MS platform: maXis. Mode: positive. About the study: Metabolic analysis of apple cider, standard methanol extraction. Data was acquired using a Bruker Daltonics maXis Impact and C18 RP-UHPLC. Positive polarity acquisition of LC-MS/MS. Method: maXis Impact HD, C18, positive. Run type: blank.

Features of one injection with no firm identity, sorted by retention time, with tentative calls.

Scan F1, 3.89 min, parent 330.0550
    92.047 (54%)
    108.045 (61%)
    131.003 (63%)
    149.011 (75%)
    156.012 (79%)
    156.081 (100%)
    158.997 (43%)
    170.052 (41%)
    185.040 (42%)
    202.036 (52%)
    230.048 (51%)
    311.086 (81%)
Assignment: Ion formula probably C15H12N3O4S+. Estimated probability 0.64.
Peaks: 108.045: C6H6NO+; 156.012: C6H6NO2S+; 156.081: C11H10N+; 158.997: C5H5NO3S+•; 185.040: C12H9S+; 202.036: C10H6N2O3+•

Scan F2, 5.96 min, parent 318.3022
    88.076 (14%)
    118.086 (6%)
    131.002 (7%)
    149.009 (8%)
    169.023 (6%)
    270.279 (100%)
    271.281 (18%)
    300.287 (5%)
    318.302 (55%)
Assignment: Ion formula probably C18H40NO3+. Estimated probability 0.87.
Peaks: 88.076: C4H10NO+; 118.086: C5H12NO2+; 270.279: C17H36NO+ loss of CH4O2; 318.302: C18H40NO3+ (precursor)

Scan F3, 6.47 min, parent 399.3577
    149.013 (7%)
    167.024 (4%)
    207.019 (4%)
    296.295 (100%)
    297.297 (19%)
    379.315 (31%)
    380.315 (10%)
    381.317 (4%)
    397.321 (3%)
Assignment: [M+H]+ of C23H46N2O3; probably pendecamaine, CCCCCCCCCCCCCCCC(=O)NCCC[N+](C)(C)CC(=O)[O-] or a near isomer. Class: Carboxylic acids and derivatives. Estimated probability 0.80.
Peaks: 296.295: C19H38NO+
Ranked candidates for C23H46N2O3 [M+H]+: pendecamaine, CCCCCCCCCCCCCCCC(=O)NCCC[N+](C)(C)CC(=O)[O-], p=80%; other, p=20%

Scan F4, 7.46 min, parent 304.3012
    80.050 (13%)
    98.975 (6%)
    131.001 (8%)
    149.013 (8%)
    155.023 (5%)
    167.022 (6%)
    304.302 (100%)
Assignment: Ion formula probably C21H38N+.

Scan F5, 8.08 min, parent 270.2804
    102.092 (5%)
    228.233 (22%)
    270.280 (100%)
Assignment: Ion C17H36NO+, likely [M+H]+ of C17H35NO; structure open. Estimated probability 0.89.
Peaks: 102.092: C5H12NO+; 228.233: C14H30NO+ loss of C3H6; 270.280: C17H36NO+ (precursor)
Ranked candidates for C17H35NO [M+H]+: N-(propan-2-yl)tetradecanamide, CCCCCCCCCCCCCC(=O)NC(C)C, p=10%; N,N-dimethylpentadecanamide, CCCCCCCCCCCCCCC(=O)N(C)C, p=4%; other, p=86%

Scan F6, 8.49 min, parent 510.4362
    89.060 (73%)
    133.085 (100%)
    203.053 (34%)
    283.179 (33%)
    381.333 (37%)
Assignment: Ion formula probably C27H60NO7+. Estimated probability 0.56.
Peaks: 381.333: C24H45O3+
Ranked candidates for C27H56O7 [M+NH4]+: CCCCCCCCCCCCCCCOCCOCCOCCOCCOCCOCCO, p=16%; other, p=84%

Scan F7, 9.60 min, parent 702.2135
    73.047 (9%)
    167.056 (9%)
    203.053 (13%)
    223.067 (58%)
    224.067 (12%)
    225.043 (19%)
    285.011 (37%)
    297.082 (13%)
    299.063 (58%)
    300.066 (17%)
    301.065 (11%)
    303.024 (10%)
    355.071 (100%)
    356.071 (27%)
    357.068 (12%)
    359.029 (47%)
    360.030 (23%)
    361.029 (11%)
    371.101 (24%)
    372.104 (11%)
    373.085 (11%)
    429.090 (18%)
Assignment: Likely siloxane background ion. Estimated probability 0.95.

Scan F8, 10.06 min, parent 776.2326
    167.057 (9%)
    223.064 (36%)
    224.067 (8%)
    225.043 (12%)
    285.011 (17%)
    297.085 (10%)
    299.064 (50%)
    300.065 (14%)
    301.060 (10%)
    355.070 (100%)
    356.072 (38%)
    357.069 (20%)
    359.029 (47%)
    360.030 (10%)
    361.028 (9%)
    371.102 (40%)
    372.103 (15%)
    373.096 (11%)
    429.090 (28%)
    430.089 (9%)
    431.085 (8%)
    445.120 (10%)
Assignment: Likely siloxane background ion. Estimated probability 0.95.
